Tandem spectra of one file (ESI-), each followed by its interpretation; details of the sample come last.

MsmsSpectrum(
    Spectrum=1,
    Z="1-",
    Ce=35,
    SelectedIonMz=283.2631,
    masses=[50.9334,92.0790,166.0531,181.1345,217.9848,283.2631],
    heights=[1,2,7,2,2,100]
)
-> Ion formula C18H35O2-; adduct and structure open. It comes off at 0.7 min.

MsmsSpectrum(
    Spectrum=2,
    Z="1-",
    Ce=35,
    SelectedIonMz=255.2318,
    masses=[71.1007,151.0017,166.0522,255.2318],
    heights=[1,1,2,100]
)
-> Tentative composition C16H31O2-. It comes off at 0.9 min.

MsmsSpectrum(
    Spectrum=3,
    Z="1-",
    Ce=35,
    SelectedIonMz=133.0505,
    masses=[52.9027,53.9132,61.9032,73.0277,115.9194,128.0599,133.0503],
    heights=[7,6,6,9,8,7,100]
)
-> Tentative composition C5H9O4-. It comes off at 0.9 min.

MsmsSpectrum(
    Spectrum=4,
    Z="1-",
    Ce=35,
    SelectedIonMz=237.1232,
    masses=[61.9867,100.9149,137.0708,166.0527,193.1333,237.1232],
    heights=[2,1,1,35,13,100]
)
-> Tentative composition C12H17N2O3-. A better scan would help confirm this. It comes off at 1.0 min.

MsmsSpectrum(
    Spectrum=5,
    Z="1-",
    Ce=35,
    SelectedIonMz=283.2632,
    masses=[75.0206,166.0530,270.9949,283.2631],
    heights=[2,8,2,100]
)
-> Tentative composition C18H35O2-. It comes off at 1.1 min.

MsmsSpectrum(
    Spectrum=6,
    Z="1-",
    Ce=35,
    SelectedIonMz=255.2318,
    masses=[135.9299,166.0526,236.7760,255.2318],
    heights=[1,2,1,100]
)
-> Tentative composition C16H31O2-. It comes off at 1.3 min.

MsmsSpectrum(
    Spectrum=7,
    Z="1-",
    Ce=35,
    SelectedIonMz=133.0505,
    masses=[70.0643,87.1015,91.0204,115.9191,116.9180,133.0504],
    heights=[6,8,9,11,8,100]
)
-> Tentative composition C5H9O4-. It comes off at 1.3 min.

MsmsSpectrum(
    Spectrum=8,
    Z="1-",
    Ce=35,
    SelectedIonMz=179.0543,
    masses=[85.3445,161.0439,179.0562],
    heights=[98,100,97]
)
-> Tentative composition C6H11O6-. Another ion of the same compound would help confirm this. It comes off at 1.3 min.

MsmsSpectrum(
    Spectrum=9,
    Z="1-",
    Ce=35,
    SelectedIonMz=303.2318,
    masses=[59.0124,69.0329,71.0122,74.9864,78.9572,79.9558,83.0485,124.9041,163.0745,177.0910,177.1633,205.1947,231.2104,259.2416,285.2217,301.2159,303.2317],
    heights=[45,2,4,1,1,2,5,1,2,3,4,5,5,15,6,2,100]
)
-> Ion formula C20H31O2-; adduct and structure open. A better scan would help confirm this. It comes off at 1.4 min.

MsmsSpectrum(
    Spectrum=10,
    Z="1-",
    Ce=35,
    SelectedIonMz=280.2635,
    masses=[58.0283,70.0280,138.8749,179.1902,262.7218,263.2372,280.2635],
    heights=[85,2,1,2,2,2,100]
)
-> Ion formula C18H34NO-; adduct and structure open. It comes off at 1.5 min.

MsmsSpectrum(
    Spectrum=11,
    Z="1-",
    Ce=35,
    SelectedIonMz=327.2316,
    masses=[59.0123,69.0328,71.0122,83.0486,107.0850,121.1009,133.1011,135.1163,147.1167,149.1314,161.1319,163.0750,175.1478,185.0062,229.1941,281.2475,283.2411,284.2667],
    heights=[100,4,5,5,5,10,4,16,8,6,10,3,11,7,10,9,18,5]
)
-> Tentative composition C22H31O2-. The call may need more than this one scan. It comes off at 1.5 min.

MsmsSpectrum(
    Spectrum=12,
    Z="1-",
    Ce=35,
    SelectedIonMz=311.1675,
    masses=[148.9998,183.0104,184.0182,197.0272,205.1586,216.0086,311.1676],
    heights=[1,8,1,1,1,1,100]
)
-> Tentative composition C17H27O3S-. A better scan would help confirm this. It comes off at 1.5 min.

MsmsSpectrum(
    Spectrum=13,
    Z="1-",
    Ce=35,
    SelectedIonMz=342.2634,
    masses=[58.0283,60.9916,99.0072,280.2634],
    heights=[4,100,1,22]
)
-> Ion formula C19H36NO4-; adduct and structure open. Another ion of the same compound would help confirm this. Much of the strong signal is not assigned to this ion. It comes off at 1.6 min.

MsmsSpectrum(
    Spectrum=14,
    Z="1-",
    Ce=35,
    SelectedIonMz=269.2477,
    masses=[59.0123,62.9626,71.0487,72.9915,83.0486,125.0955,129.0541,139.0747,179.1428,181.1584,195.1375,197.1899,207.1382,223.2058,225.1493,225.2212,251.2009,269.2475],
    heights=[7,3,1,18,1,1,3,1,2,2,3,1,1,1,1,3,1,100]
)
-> Ion formula C17H33O2-; adduct and structure open. A better scan would help confirm this. The spectrum may be mixed. It comes off at 1.6 min.

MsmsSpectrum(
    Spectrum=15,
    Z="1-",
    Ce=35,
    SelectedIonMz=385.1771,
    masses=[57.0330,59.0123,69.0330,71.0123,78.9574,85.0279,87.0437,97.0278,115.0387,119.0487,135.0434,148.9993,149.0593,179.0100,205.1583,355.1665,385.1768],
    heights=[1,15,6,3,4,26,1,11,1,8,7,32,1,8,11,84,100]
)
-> Reads as metal adduct ion. It comes off at 1.6 min.

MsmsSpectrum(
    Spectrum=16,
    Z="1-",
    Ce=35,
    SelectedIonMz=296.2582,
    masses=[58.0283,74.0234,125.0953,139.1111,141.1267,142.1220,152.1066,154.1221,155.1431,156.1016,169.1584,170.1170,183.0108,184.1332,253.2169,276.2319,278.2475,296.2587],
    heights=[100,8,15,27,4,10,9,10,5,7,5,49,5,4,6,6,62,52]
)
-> Ion formula C18H34NO2-; adduct and structure open. It comes off at 1.6 min.

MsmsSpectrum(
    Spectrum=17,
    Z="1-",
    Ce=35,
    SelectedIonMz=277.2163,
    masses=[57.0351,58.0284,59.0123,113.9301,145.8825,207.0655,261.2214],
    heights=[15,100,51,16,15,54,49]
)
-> Tentative composition C18H29O2-. Another ion of the same compound would help confirm this. Much of the strong signal is not assigned to this ion. It comes off at 1.8 min.

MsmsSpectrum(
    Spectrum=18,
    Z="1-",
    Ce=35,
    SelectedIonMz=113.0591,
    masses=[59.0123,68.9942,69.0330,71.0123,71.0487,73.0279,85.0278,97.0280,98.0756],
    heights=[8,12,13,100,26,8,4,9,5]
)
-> Precursor loses C2H2O to 71.0487, C3H6 to 71.0123. Formula: undetermined. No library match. It comes off at 1.8 min.

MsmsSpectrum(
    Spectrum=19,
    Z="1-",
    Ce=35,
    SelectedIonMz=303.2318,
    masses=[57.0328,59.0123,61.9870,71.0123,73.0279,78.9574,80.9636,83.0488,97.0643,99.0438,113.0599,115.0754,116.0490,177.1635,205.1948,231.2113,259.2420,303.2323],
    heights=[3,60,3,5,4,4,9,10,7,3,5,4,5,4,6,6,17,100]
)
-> Ion formula C20H31O2-; adduct and structure open. It comes off at 1.9 min.

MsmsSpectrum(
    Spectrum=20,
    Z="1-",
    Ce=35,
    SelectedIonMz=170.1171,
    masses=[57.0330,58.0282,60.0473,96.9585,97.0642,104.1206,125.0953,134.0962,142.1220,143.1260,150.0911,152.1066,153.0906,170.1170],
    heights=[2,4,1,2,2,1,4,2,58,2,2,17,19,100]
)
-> Precursor loses NH3 to 153.0906, H2O to 152.1066, CO to 142.1220. Formula: undetermined. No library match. It comes off at 1.9 min.

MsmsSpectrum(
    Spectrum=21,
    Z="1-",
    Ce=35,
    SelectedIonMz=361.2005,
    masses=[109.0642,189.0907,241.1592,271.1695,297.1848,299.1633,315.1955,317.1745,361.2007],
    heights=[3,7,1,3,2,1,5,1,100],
    annotation=["","","C17H21O-","C18H23O2-","C20H25O2-","C19H23O3-","C20H27O3-","C19H25O4-","C21H29O5- precursor"]
)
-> Ion formula C21H29O5-; adduct and structure open. Class: Steroids and steroid derivatives. It comes off at 1.9 min.

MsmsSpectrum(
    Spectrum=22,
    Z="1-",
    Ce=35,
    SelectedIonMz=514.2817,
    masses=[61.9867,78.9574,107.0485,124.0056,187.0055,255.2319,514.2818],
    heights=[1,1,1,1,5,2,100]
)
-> Tentative composition C26H44NO7S-. A better scan would help confirm this. It comes off at 1.9 min.

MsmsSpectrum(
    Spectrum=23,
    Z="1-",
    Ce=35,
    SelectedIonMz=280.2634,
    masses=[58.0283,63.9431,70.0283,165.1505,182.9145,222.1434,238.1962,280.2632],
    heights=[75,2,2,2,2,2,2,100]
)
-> Likely formula C18H35NO ([M-H]-, ion C18H34NO-). It comes off at 1.9 min.

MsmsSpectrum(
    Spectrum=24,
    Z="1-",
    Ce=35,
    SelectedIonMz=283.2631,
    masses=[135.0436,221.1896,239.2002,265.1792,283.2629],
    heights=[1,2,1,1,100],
    annotation=["","C15H25O-","C15H27O2-","","C18H35O2- precursor"]
)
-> Tentative composition C18H35O2-. It comes off at 2.0 min.

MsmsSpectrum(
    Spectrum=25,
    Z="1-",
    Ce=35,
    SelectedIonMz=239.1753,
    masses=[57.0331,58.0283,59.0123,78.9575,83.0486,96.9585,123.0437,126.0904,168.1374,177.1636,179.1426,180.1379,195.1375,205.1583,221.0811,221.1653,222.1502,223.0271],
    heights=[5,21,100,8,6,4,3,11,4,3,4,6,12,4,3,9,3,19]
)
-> Tentative composition C13H23N2O2-. Much of the strong signal is not assigned to this ion. It comes off at 2.0 min.

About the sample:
Source: Mus musculus
Instrument: Thermo Q Exactive Orbitrap
Treatment: 13C-glucose infusion of dam for 3 hours
Material: maternal serum
Genotype: wild type dam
Health: normal pregnancy (euglycemic)
Time: embryonic day 10
This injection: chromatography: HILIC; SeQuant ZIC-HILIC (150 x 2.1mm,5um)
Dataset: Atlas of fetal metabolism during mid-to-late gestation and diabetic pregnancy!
